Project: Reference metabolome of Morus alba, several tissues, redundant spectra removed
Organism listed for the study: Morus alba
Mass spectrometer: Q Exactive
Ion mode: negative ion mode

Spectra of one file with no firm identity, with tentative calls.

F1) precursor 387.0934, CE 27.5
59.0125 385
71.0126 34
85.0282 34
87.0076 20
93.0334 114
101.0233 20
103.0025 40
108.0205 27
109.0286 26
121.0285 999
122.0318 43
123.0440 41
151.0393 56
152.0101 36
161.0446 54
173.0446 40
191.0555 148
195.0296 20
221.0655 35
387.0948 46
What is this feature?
The ion is C16H19O11-.

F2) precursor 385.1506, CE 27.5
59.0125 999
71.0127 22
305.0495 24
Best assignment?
Best ion formula, uncertain: C18H25O9-.

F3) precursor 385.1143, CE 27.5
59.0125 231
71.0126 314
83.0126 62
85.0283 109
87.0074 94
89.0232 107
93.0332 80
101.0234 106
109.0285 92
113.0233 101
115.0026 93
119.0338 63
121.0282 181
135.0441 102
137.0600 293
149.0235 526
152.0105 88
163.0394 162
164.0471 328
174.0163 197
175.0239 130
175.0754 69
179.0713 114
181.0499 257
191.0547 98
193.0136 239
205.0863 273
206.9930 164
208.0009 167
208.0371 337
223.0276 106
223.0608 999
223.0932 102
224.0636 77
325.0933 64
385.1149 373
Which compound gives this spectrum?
Likely formula C17H22O10 ([M-H]-, ion C17H21O10-). Estimated probability 0.82.
Annotated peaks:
  163.0394 = C9H7O3-
  164.0471 = C9H8O3-•
  174.0163 = C6H6O6-•
  179.0713 = C10H11O3-
  181.0499 = C9H9O4-
  193.0136 = C9H5O5-
  208.0371 = C10H8O5-•
  223.0608 = C11H11O5-
  325.0933 = C15H17O8-
  385.1149 = C17H21O10- precursor
Candidates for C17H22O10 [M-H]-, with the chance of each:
  Sinapic acid O-glucoside, COc1cc(C=CC(=O)O)cc(OC)c1OC1OC(CO)C(O)C(O)C1O (15%)
  Sinapoylhexoside, COc1cc(C=CC(=O)OC2OC(CO)C(O)C(O)C2O)cc(OC)c1O (8%)
  COc1cc(C=CC(=O)O)c(OC2OC(CO)C(O)C(O)C2O)cc1OC (7%)
  COc1cc(C=CC(=O)OC(C(O)C=O)C(O)C(O)CO)cc(OC)c1O (5%)
  not listed (65%)

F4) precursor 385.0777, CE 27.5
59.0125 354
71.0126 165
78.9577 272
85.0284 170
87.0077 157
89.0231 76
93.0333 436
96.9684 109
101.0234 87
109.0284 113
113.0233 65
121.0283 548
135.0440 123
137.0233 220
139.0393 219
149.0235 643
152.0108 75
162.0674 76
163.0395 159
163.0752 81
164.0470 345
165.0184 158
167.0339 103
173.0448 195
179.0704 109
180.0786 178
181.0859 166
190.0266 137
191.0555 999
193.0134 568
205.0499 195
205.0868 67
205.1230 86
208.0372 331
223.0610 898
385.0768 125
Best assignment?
The ion is C16H17O11-.

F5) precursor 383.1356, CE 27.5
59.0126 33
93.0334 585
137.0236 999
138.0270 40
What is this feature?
Candidate ion formulas, none certain: C19H19N4O5- (88% of fragment height).

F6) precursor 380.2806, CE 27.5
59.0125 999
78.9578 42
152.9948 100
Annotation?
Best ion formula, uncertain: C22H38NO4-.

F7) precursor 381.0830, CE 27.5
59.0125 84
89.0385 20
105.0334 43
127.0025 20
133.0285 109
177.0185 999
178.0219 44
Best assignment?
Unassigned.

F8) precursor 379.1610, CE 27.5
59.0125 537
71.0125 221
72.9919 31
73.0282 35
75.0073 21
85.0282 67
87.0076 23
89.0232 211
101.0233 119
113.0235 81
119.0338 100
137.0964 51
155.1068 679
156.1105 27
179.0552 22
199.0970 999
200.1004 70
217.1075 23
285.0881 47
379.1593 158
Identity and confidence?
Best ion formula, uncertain: C16H27O10-. This spectrum alone may not be enough to confirm it.

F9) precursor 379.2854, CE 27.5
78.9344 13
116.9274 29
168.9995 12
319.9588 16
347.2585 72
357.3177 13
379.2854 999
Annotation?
The ion is C23H39O4-.

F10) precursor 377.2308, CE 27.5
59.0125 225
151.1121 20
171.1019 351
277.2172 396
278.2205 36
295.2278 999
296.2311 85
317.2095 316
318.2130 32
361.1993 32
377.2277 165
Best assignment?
Neutral losses: C2H4O2 to 317.2095.

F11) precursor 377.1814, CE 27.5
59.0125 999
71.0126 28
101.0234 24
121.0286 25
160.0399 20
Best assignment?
Best ion formula, uncertain: C17H29O9-. This spectrum alone may not be enough to confirm it.

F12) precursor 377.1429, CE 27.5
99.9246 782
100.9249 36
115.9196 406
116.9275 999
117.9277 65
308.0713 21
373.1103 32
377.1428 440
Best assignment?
Probably not a sample metabolite as such: iron adduct ion, FeC16H32NO3Cl-. Estimated probability 0.59.

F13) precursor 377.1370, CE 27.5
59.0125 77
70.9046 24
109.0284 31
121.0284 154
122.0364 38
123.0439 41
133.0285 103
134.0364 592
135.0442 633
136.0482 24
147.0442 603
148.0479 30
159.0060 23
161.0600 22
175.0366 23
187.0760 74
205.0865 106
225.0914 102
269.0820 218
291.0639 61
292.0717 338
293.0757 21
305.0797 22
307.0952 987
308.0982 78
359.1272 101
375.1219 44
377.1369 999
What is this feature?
Neutral losses: H2O to 359.1272.

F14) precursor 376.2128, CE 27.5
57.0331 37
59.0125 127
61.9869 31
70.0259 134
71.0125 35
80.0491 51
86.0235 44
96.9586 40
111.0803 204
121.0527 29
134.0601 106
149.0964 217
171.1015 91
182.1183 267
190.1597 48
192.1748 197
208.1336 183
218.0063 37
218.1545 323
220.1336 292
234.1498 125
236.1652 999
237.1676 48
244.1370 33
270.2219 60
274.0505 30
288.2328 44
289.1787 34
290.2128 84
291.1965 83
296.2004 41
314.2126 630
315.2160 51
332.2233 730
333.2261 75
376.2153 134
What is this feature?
Best ion formula, uncertain: C21H30NO5-. Estimated probability 0.83.
Annotated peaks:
  182.1183 = C10H16NO2-
  190.1597 = C13H20N-
  218.1545 = C14H20NO-
  234.1498 = C14H20NO2-
  236.1652 = C14H22NO2-
  288.2328 = C19H30NO-
  290.2128 = C18H28NO2-
  291.1965 = C18H27O3-
  314.2126 = C20H28NO2-
  332.2233 = C20H30NO3-
  376.2153 = C21H30NO5- precursor

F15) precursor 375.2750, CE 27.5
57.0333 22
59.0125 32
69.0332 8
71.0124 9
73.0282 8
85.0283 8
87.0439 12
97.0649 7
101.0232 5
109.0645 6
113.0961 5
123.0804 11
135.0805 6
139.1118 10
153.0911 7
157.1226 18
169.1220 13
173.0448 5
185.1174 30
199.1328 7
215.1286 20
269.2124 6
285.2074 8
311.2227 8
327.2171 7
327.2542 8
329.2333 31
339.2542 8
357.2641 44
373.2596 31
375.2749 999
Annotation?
Neutral losses: H2O to 357.2641, 2 H2O to 339.2542, C2H6O to 329.2333.
